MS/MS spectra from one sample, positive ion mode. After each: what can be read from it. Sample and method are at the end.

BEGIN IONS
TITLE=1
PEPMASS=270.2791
57.0707 41 C4H9+
74.0606 23 C3H8NO+ (C14H28 lost)
84.9807 19
88.0762 90 C4H10NO+ (C13H26 lost)
102.0918 64 C5H12NO+ (C12H24 lost)
116.1074 25 C6H14NO+ (C11H22 lost)
163.0992 21
270.2790 999 precursor
END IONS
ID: [M+H]+ of C17H35NO; a weak lead is Heptadecanamide, CCCCCCCCCCCCCCCCC(N)=O or something close to it. Class: Fatty Acyls. Estimated probability 0.56.
Candidates for C17H35NO [M+H]+, with the chance of each: Heptadecanamide, CCCCCCCCCCCCCCCCC(N)=O: 0.56; not listed: 0.44

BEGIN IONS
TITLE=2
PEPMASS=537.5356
281.2952 315 C18H37N2+
282.2792 999 C18H36NO+
299.3058 155 C18H39N2O+
537.5357 260 precursor
END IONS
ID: [M+H]+ of C34H68N2O2; probably N-[2-(hexadecanoylamino)ethyl]hexadecanamide, CCCCCCCCCCCCCCCC(=O)NCCNC(=O)CCCCCCCCCCCCCCC or a near isomer. Class: Fatty Acyls. Estimated probability 0.73.
Candidates for C34H68N2O2 [M+H]+, with the chance of each: N-[2-(hexadecanoylamino)ethyl]hexadecanamide, CCCCCCCCCCCCCCCC(=O)NCCNC(=O)CCCCCCCCCCCCCCC: 0.73; 2-hexyl-N-[2-(2-hexyldecanoylamino)ethyl]decanamide, CCCCCCCCC(CCCCCC)C(=O)NCCNC(=O)C(CCCCCC)CCCCCCCC: 0.04; not listed: 0.23

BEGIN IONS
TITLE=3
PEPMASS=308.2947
67.0550 272 C5H7+
69.0705 540 C5H9+
74.1016 160
79.0548 151 C6H7+
81.0705 841 C6H9+
83.0862 476 C6H11+
95.0859 634 C7H11+
97.1017 325 C7H13+
100.0763 157 C5H10NO+
107.0860 143 C8H11+
109.1015 578 C8H13+ (C12H25NO lost)
116.9731 118
121.1016 311 C9H13+ (C11H25NO lost)
123.1171 257 C9H15+ (C11H23NO lost)
128.1069 150 C7H14NO+ (C13H24 lost)
133.1013 234 C10H13+ (C10H25NO lost)
135.1169 183 C10H15+ (C10H23NO lost)
137.1330 204 C10H17+ (C10H21NO lost)
177.1635 169 C13H21+ (C7H17NO lost)
273.2571 559
291.2680 964 C20H35O+ (NH3 lost)
308.2943 999 precursor
END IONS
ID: A weak lead: FA 20:2 amide, C20H37NO, [M+H]+. Estimated probability 0.57.

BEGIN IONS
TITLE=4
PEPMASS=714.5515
69.0707 40 C5H9+
74.1039 37
79.0550 34
81.0705 65 C6H9+
93.0704 65 C7H9+
94.0657 68 C6H8N+
95.0735 48
95.0863 47 C7H11+
96.9161 30
119.0855 66 C9H11+
233.2267 45 C17H29+
245.2270 49 C18H29+
250.2524 72
262.2531 999 C18H32N+
280.2641 96 C18H34NO+
470.4251 44
516.4778 231 C34H62NO2+ (C6H14O7 lost)
534.4882 303 C34H64NO3+ (C6H12O6 lost)
654.8152 41
665.8567 42
696.5366 136
END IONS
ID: A weak lead: HexCer 34:2;O3, C40H75NO9, [M+H]+. Estimated probability 0.61.

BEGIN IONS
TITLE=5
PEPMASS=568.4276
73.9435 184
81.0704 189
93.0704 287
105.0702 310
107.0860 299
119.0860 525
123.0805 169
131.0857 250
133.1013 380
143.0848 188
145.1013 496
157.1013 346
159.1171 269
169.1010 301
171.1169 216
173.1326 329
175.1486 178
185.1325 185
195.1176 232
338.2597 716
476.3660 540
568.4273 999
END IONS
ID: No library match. Formula: undetermined. Fragments with one fitting formula: 173.1326 C13H17+, 171.1169 C13H15+, 169.1010 C13H13+, 159.1171 C12H15+, 157.1013 C12H13+, 145.1013 C11H13+, 133.1013 C10H13+, 131.0857 C10H11+, 123.0805 C8H11O+, 119.0860 C9H11+, 107.0860 C8H11+, 105.0702 C8H9+, 93.0704 C7H9+, 81.0704 C6H9+.

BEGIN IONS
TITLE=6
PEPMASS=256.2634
57.0706 51 C4H9+ (C12H25NO lost)
71.0862 22 C5H11+ (C11H23NO lost)
74.0606 41 C3H8NO+ (C13H26 lost)
74.1010 11
85.1026 16
88.0763 89 C4H10NO+ (C12H24 lost)
97.0022 11
102.0918 68 C5H12NO+ (C11H22 lost)
116.1067 14 C6H14NO+ (C10H20 lost)
177.8310 12
188.8909 11
199.8421 13
256.2634 999 precursor
END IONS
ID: [M+H]+ of C16H33NO; probably Palmitamide, CCCCCCCCCCCCCCCC(N)=O or a near isomer. Class: Fatty Acyls. Estimated probability 0.85.
Candidates for C16H33NO [M+H]+, with the chance of each: Palmitamide, CCCCCCCCCCCCCCCC(N)=O: 0.85; not listed: 0.15

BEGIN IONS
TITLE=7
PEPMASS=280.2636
55.0551 237 C4H7+
57.0707 196 C4H9+
67.0550 369 C5H7+
69.0706 482 C5H9+
81.0705 769 C6H9+ (C12H25NO lost)
83.0861 401 C6H11+ (C12H23NO lost)
95.0861 740 C7H11+ (C11H23NO lost)
97.1017 313 C7H13+ (C11H21NO lost)
109.1016 536 C8H13+ (C10H21NO lost)
114.0916 166 C6H12NO+ (C12H22 lost)
119.0859 161 C9H11+ (C9H23NO lost)
121.1016 249 C9H13+ (C9H21NO lost)
123.1172 240 C9H15+ (C9H19NO lost)
133.1013 195 C10H13+ (C8H21NO lost)
135.1171 173 C10H15+ (C8H19NO lost)
137.1326 152 C10H17+ (C8H17NO lost)
147.1171 185 C11H15+ (C7H19NO lost)
149.1326 199 C11H17+ (C7H17NO lost)
161.1325 185
245.2264 721 C18H29+ (H2O + NH3 lost)
263.2370 894 C18H31O+ (NH3 lost)
280.2636 999 precursor
END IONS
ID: A weak lead: FA 18:2 amide, C18H33NO, [M+H]+. Estimated probability 0.66.

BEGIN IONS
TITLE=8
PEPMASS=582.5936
74.1052 16
143.0314 14
239.0518 14
277.9944 13
281.2954 329 C18H37N2+
282.2793 999 C18H36NO+
299.3060 150 C18H39N2O+
361.7120 16
537.5362 354 C34H69N2O2+ (C2H7N lost)
END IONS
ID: [M+NH4]+ of C36H72N2O2; a weak lead is N-[2-(hexadecanoylamino)ethyl]octadecanamide, CCCCCCCCCCCCCCCCCC(=O)NCCNC(=O)CCCCCCCCCCCCCCC or something close to it. Estimated probability 0.64.
Candidates for C36H72N2O2 [M+NH4]+, with the chance of each: N-[2-(hexadecanoylamino)ethyl]octadecanamide, CCCCCCCCCCCCCCCCCC(=O)NCCNC(=O)CCCCCCCCCCCCCCC: 0.64; not listed: 0.36

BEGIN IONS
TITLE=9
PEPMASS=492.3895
171.1378 768 C10H19O2+
179.7820 229
193.8678 215
492.3878 999 precursor
END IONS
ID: Best ion formula, uncertain: C26H54NO7+. Estimated probability 0.64.

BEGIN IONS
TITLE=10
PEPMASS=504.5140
55.0551 168 C4H7+
56.0572 49
57.0708 164 C4H9+
67.0551 198 C5H7+
69.0707 287 C5H9+
70.0662 23
71.0863 101 C5H11+
74.0979 18
81.0705 322 C6H9+
83.0862 218 C6H11+
85.1018 59 C6H13+
95.0861 358 C7H11+
97.1017 180 C7H13+
109.1018 225 C8H13+
111.1171 52 C8H15+
123.1171 74 C9H15+
142.1585 19
168.1762 20
239.2357 21
256.2636 113 C16H34NO+
266.2843 999 C18H36N+
504.5140 987 precursor
END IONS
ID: [M+H]+ of C34H65NO; a weak lead is N-[(9Z,12Z)-octadeca-9,12-dienyl]hexadecanamide, CCCCCC=CCC=CCCCCCCCCNC(=O)CCCCCCCCCCCCCCC or something close to it. Estimated probability 0.54.
Candidates, with the chance of each: N-[(9Z,12Z)-octadeca-9,12-dienyl]hexadecanamide, CCCCCC=CCC=CCCCCCCCCNC(=O)CCCCCCCCCCCCCCC as [M+H]+: 0.54; N-[(Z)-18-hydroxyoctadec-9-enyl]hexadecanamide, CCCCCCCCCCCCCCCC(=O)NCCCCCCCCC=CCCCCCCCCO as [M+H-H2O]+: 0.05; N-[(E,2S,3R)-3-hydroxyoctadec-4-en-2-yl]hexadecanamide, CCCCCCCCCCCCCC=CC(O)C(C)NC(=O)CCCCCCCCCCCCCCC as [M+H-H2O]+: 0.04; not listed: 0.37

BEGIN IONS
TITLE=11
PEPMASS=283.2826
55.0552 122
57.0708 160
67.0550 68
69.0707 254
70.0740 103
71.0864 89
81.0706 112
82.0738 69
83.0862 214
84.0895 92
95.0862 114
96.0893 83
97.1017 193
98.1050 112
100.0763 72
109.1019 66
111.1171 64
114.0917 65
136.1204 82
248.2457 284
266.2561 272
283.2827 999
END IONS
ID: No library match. Formula: undetermined. Neutral losses: NH3 to 266.2561, H2O + NH3 to 248.2457.
